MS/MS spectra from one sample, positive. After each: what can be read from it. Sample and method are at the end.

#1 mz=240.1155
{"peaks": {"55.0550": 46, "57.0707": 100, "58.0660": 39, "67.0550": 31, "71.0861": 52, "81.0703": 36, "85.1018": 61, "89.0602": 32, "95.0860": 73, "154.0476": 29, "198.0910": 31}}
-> Ion formula probably C13H19ClNO+. Confidence 0.69. Eluted at 12.0 min.
Annotated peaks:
  55.0550 C4H7+
  57.0707 C4H9+
  58.0660 C3H8N+
  67.0550 C5H7+
  71.0861 C5H11+
  81.0703 C6H9+
  85.1018 C6H13+
  95.0860 C7H11+

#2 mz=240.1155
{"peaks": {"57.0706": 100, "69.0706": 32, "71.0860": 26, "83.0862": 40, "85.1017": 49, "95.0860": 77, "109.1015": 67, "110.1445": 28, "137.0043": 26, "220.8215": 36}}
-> Ion formula probably C13H19ClNO+. Confidence 0.80. Eluted at 12.0 min.
Annotated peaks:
  57.0706 C4H9+
  69.0706 C5H9+
  71.0860 C5H11+
  83.0862 C6H11+
  85.1017 C6H13+
  95.0860 C7H11+
  109.1015 C8H13+

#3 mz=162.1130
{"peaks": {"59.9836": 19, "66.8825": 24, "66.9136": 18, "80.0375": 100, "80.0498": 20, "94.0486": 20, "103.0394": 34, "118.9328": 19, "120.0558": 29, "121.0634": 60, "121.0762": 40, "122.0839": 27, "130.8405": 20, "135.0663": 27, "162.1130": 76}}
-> The ion is C7H16NO3+. A better scan would help confirm this. Eluted at 12.0 min.

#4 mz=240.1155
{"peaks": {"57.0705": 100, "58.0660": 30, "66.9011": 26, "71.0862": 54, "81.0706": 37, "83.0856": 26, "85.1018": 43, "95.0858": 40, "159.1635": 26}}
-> Ion formula probably C13H19ClNO+. Confidence 0.80. Eluted at 12.0 min.
Annotated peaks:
  57.0705 C4H9+
  58.0660 C3H8N+
  71.0862 C5H11+
  81.0706 C6H9+
  83.0856 C6H11+
  85.1018 C6H13+
  95.0858 C7H11+

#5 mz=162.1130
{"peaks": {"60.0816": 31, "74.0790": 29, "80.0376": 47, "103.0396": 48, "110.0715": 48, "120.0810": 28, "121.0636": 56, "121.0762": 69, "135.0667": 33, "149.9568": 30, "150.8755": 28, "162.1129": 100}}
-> The ion is C7H16NO3+. A better scan would help confirm this. Eluted at 12.0 min.

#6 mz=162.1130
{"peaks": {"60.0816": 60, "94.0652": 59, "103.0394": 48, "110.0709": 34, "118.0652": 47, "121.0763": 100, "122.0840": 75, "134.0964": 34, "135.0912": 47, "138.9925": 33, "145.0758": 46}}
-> The ion is C7H16NO3+. A better scan would help confirm this. Eluted at 12.1 min.

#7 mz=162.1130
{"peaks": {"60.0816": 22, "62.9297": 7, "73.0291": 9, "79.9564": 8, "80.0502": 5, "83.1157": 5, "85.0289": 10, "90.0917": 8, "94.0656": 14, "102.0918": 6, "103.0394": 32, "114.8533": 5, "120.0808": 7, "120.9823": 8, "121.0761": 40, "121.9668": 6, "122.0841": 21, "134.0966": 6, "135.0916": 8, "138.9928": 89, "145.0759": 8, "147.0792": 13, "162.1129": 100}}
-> The ion is C7H16NO3+. Eluted at 12.1 min.

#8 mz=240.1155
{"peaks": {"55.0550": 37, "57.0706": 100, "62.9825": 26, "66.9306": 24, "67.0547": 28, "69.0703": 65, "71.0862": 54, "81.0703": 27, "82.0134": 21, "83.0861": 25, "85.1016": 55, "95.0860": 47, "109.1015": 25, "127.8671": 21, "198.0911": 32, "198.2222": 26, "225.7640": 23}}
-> The ion is C13H19ClNO+. A better scan would help confirm this. Confidence 0.96. Eluted at 12.1 min.
Annotated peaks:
  55.0550 C4H7+
  57.0706 C4H9+
  67.0547 C5H7+
  69.0703 C5H9+
  71.0862 C5H11+
  81.0703 C6H9+
  83.0861 C6H11+
  85.1016 C6H13+
  95.0860 C7H11+
  109.1015 C8H13+

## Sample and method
Mass spectrometer: Q Exactive Plus
Preparation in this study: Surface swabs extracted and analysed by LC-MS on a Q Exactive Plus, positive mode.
Method: positive mode, Q Exactive Plus
Run type: pooled QC
Study: 06242021-swab-project- -run-by
MassIVE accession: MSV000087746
